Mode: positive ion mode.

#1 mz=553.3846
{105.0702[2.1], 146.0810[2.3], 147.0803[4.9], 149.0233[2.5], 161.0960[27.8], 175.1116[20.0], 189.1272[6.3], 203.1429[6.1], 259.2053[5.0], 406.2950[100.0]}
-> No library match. Ranked ion formulas (unconfirmed): C30H53N2O7+ (100% of fragment height). It comes off at 5.3 min.

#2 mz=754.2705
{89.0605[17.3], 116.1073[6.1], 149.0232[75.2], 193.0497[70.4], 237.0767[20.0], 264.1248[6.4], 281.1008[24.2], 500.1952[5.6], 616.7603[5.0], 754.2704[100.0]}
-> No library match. Ranked ion formulas (unconfirmed): C31H49NO18P+ (87% of fragment height). Low-mass fragments fit 89.0605 C4H9O2+. Possible markers: 89.0605 (polyethylene glycol unit). It comes off at 4.8 min.

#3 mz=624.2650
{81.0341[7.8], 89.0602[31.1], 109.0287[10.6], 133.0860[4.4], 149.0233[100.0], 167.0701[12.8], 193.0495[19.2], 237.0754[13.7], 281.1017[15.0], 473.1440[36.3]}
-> C30H42NO13+; most likely C30H38O13 as [M+NH4]+. No structure assigned. It comes off at 5.3 min.
Fragment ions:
  81.0341 C5H5O+
  89.0602 C4H9O2+
  109.0287 C6H5O2+
  133.0860 C6H13O3+
  149.0233 C8H5O3+
  167.0701 C9H11O3+
  193.0495 C10H9O4+
  237.0754 C12H13O5+
  281.1017 C14H17O6+

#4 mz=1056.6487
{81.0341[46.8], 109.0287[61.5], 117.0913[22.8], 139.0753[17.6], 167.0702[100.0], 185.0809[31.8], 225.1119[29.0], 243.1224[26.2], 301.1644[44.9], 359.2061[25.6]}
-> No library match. No confident formula. Low-mass fragments fit 81.0341 C5H5O+. It comes off at 4.8 min.

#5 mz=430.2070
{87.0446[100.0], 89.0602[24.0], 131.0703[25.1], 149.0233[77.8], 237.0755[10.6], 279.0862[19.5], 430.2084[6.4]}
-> C20H32NO9+; most likely C20H28O9 as [M+NH4]+. No structure assigned. It comes off at 4.7 min.
Fragment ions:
  87.0446 C4H7O2+
  89.0602 C4H9O2+
  131.0703 C6H11O3+
  149.0233 C8H5O3+
  237.0755 C12H13O5+
  430.2084 precursor

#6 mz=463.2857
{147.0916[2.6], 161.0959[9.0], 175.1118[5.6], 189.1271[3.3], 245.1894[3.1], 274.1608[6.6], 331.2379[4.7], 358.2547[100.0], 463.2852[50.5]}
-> The ion is C21H44NaO9+. This ion alone may not settle the call. It comes off at 4.6 min.

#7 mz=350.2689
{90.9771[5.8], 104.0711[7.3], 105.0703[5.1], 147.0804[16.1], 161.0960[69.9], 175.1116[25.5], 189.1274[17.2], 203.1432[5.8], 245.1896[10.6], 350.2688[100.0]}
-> Best ion formula, uncertain: C21H36NO3+. It comes off at 4.6 min.
Fragment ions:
  104.0711 C4H10NO2+
  105.0703 C8H9+
  147.0804 C10H11O+
  161.0960 C11H13O+
  175.1116 C12H15O+
  189.1274 C13H17O+
  203.1432 C14H19O+
  245.1896 C17H25O+
  350.2688 precursor

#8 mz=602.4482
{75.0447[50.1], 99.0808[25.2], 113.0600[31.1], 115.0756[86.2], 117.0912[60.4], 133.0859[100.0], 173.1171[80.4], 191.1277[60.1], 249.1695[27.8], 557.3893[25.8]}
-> Best ion formula, uncertain: C29H64NO11+. It comes off at 5.1 min.
Fragment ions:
  75.0447 C3H7O2+
  99.0808 C6H11O+
  113.0600 C6H9O2+
  115.0756 C6H11O2+
  117.0912 C6H13O2+
  133.0859 C6H13O3+
  173.1171 C9H17O3+
  191.1277 C9H19O4+
  249.1695 C12H25O5+
  557.3893 C27H57O11+

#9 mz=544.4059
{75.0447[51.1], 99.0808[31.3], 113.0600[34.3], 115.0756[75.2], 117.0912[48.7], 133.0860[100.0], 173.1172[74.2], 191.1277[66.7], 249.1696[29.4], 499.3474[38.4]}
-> C26H58NO10+; most likely C26H54O10 as [M+NH4]+. No structure assigned. It comes off at 4.8 min.
Fragment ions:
  75.0447 C3H7O2+
  99.0808 C6H11O+
  113.0600 C6H9O2+
  115.0756 C6H11O2+
  117.0912 C6H13O2+
  133.0860 C6H13O3+
  173.1172 C9H17O3+
  191.1277 C9H19O4+
  249.1696 C12H25O5+
  499.3474 C24H51O10+

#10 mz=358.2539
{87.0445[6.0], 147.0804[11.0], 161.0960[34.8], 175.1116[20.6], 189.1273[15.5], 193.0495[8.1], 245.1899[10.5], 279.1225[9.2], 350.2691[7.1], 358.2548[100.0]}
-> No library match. No confident formula. Low-mass fragments fit 87.0445 C4H7O2+. It comes off at 5.0 min.

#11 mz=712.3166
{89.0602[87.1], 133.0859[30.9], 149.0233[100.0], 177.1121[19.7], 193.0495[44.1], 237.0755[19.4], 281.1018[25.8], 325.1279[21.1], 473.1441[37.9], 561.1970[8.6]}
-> C34H50NO15+; most likely C34H46O15 as [M+NH4]+. No structure assigned. It comes off at 5.2 min.
Fragment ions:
  89.0602 C4H9O2+
  133.0859 C6H13O3+
  149.0233 C8H5O3+
  177.1121 C8H17O4+
  193.0495 C10H9O4+
  237.0755 C12H13O5+
  281.1018 C14H17O6+
  325.1279 C16H21O7+

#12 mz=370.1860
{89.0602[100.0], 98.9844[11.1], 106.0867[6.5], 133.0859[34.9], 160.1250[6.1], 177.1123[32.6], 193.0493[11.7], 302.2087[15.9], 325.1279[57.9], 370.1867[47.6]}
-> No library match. No confident formula. Losses from the precursor: C2H7N to 325.1279. Low-mass fragments fit 106.0867 C4H12NO2+, 89.0602 C4H9O2+. Possible markers: 89.0602 (polyethylene glycol unit). It comes off at 4.9 min.

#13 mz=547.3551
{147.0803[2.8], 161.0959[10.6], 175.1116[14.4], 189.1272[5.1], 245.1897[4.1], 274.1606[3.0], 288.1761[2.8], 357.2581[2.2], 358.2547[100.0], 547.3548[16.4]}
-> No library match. Ranked ion formulas (unconfirmed): C34H47N2O4+ (100% of fragment height). It comes off at 5.1 min.

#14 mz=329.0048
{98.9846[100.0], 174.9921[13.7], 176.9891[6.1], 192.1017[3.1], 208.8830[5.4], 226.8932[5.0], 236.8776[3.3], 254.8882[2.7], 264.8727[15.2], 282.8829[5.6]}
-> Likely inorganic or metal-containing ion. It comes off at 4.8 min.

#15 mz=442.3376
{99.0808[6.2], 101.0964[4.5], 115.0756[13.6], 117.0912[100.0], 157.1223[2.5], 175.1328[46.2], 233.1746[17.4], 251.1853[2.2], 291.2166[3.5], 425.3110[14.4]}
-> [M+NH4]+ of C21H44O8, probably PPG (7), CC(O)COC(C)COC(C)COC(C)COC(C)COC(C)COC(C)CO. It comes off at 5.1 min.
Possible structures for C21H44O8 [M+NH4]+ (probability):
  PPG (7), CC(O)COC(C)COC(C)COC(C)COC(C)COC(C)COC(C)CO, p=0.76
  CC(O)COCC(C)OCC(C)OCC(C)OCC(C)OCC(C)OCC(C)O, p=0.04
  not listed, p=0.20
Fragment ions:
  99.0808 C6H11O+
  101.0964 C6H13O+
  115.0756 C6H11O2+
  117.0912 C6H13O2+
  175.1328 C9H19O3+
  233.1746 C12H25O4+
  425.3110 C21H45O8+

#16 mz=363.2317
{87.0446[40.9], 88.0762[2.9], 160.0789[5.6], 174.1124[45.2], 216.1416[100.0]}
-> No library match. Ranked ion formulas (unconfirmed): C17H35N2O4S+ (93% of fragment height). Low-mass fragments fit 87.0446 C4H7O2+. It comes off at 4.8 min.

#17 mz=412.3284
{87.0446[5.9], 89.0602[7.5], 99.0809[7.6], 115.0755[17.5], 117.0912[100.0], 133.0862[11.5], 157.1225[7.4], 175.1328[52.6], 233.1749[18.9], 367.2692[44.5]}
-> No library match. No confident formula. Losses from the precursor: C2H7N to 367.2692. Low-mass fragments fit 99.0809 C6H11O+, 89.0602 C4H9O2+, 87.0446 C4H7O2+. It comes off at 4.6 min.

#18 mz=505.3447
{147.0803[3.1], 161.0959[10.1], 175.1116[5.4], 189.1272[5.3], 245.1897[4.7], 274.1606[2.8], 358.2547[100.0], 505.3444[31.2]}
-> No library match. Ranked ion formulas (unconfirmed): C32H45N2O3+ (100% of fragment height). It comes off at 5.0 min.

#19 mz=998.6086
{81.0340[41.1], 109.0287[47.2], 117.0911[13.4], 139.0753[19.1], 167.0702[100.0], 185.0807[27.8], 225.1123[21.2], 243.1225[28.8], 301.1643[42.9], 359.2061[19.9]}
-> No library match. No confident formula. Low-mass fragments fit 81.0340 C5H5O+. It comes off at 4.6 min.

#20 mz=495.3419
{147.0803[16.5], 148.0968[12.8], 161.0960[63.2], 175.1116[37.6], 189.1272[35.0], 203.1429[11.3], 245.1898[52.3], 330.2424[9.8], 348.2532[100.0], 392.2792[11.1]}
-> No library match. Ranked ion formulas (unconfirmed): C27H47N2O6+ (100% of fragment height). Low-mass fragments fit 148.0968 C6H14NO3+. It comes off at 5.1 min.

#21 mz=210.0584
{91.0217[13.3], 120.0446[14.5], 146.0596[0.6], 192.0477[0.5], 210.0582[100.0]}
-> C10H12NO2S+; most likely C10H11NO2S as [M+H]+. No structure assigned. It comes off at 4.6 min.
Possible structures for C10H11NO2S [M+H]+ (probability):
  Aerugine, OCC1CSC(c2ccccc2O)=N1, p=0.45
  not listed, p=0.55
Fragment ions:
  91.0217 C3H7OS+
  120.0446 C7H6NO+
  210.0582 precursor

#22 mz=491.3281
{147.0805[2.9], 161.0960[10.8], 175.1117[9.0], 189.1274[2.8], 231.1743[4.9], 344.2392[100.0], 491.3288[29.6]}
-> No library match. Ranked ion formulas (unconfirmed): C31H43N2O3+ (100% of fragment height). It comes off at 4.7 min.

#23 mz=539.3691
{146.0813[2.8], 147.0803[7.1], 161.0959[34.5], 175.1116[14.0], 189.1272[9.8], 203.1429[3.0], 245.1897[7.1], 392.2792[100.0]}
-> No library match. Ranked ion formulas (unconfirmed): C29H51N2O7+ (100% of fragment height). It comes off at 5.1 min.

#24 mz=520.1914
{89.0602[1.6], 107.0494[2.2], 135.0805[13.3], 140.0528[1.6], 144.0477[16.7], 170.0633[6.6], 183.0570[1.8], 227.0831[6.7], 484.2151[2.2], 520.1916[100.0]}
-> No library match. No confident formula. Losses from the precursor: HCl to 484.2151. Low-mass fragments fit 89.0602 C4H9O2+. It comes off at 4.9 min.

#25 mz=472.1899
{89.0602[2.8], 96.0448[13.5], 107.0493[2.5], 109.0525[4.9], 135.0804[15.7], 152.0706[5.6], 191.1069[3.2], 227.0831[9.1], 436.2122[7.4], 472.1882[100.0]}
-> Best ion formula, uncertain: C26H31ClNO5+. It comes off at 4.9 min.
Fragment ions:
  96.0448 C5H6NO+
  107.0493 C7H7O+
  109.0525 C6H7NO+•
  135.0804 C9H11O+
  152.0706 C8H10NO2+
  191.1069 C12H15O2+
  227.0831 C12H16ClO2+
  436.2122 C26H30NO5+
  472.1882 precursor

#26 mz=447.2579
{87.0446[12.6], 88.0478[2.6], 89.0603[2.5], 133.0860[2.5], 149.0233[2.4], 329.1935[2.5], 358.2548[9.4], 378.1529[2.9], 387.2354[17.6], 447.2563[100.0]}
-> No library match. No confident formula. Losses from the precursor: C2H4O2 to 387.2354. Low-mass fragments fit 89.0603 C4H9O2+, 87.0446 C4H7O2+. It comes off at 4.8 min.

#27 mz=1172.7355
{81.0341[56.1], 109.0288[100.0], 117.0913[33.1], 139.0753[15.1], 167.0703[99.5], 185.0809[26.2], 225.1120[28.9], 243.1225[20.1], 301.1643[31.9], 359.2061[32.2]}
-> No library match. No confident formula. Low-mass fragments fit 81.0341 C5H5O+. It comes off at 5.2 min.

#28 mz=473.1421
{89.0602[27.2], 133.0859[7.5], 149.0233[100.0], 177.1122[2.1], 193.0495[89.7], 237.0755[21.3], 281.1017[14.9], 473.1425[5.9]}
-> Best ion formula, uncertain: C24H25O10+. May be an in-source fragment. It comes off at 5.2 min.
Fragment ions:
  89.0602 C4H9O2+
  133.0859 C6H13O3+
  149.0233 C8H5O3+
  193.0495 C10H9O4+
  237.0755 C12H13O5+
  281.1017 C14H17O6+
  473.1425 precursor

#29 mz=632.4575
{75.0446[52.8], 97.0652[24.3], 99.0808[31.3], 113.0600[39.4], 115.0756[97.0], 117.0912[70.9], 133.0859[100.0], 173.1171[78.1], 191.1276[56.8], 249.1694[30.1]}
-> Tentatively CC(O)COC(C)COC(C)COC(COCC(C)OCC(C)OC(C)CO)COCC(C)OCC(C)OC(C)CO or a related isomer (C30H62O12, [M+NH4]+). It comes off at 5.3 min.
Fragment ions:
  75.0446 C3H7O2+
  97.0652 C6H9O+
  99.0808 C6H11O+
  113.0600 C6H9O2+
  115.0756 C6H11O2+
  117.0912 C6H13O2+
  133.0859 C6H13O3+
  173.1171 C9H17O3+
  191.1276 C9H19O4+
  249.1694 C12H25O5+

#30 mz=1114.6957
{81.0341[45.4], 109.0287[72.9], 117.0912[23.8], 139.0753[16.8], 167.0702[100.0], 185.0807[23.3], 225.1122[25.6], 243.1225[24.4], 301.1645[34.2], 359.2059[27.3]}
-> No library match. No confident formula. Low-mass fragments fit 81.0341 C5H5O+. It comes off at 5.0 min.

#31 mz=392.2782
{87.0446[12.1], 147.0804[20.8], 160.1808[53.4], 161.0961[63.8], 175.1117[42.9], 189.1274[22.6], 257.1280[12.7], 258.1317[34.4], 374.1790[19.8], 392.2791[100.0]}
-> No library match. No confident formula. Low-mass fragments fit 160.1808 C8H22N3+, 87.0446 C4H7O2+. It comes off at 4.6 min.

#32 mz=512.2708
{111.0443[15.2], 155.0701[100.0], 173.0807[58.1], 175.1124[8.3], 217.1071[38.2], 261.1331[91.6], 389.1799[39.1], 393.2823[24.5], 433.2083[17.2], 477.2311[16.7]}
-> Best ion formula, uncertain: C22H42NO12+. It comes off at 4.6 min.
Possible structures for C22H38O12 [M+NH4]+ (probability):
  O=C(CCCCC(=O)OCCOC(=O)CCCCC(=O)OCCOCCO)OCCOCCO (in silico), p=0.15
  not listed, p=0.85
Fragment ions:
  111.0443 C6H7O2+
  155.0701 C8H11O3+
  173.0807 C8H13O4+
  175.1124 C12H15O+
  217.1071 C10H17O5+
  261.1331 C12H21O6+
  433.2083 C20H33O10+
  477.2311 C22H37O11+

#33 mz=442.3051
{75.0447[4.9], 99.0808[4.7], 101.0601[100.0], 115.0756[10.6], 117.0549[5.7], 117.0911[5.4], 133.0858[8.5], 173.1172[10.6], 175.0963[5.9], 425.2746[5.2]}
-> C20H44NO9+; most likely C20H40O9 as [M+NH4]+. No structure assigned. It comes off at 4.7 min.
Fragment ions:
  75.0447 C3H7O2+
  99.0808 C6H11O+
  101.0601 C5H9O2+
  115.0756 C6H11O2+
  117.0549 C5H9O3+
  117.0911 C6H13O2+
  133.0858 C6H13O3+
  173.1172 C9H17O3+
  175.0963 C8H15O4+
  425.2746 C20H41O9+

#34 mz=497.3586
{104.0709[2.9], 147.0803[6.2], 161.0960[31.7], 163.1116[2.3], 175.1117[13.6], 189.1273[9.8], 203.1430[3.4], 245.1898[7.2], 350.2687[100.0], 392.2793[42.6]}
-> C27H49N2O6+; most likely C27H48N2O6 as [M+H]+. No structure assigned. It comes off at 4.7 min.
Possible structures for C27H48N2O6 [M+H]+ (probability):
  CCCCCCCCCc1cc(CN(CCO)CCO)c(O)c(CN(CCO)CCOC(C)=O)c1 (in silico), p=0.19
  not listed, p=0.81
Fragment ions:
  147.0803 C10H11O+
  161.0960 C11H13O+
  175.1117 C12H15O+
  189.1273 C13H17O+
  245.1898 C17H25O+
  350.2687 C21H36NO3+
  392.2793 C23H38NO4+

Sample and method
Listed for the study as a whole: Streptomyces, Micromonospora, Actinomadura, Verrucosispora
Acquired on: Q Exactive
Sample: extract: ethyl acetate; time: 7 days; method: Q Exactive, C18, positive mode; medium: medium A1; strain: PTE-010; material: bacterial culture crude extract
Title: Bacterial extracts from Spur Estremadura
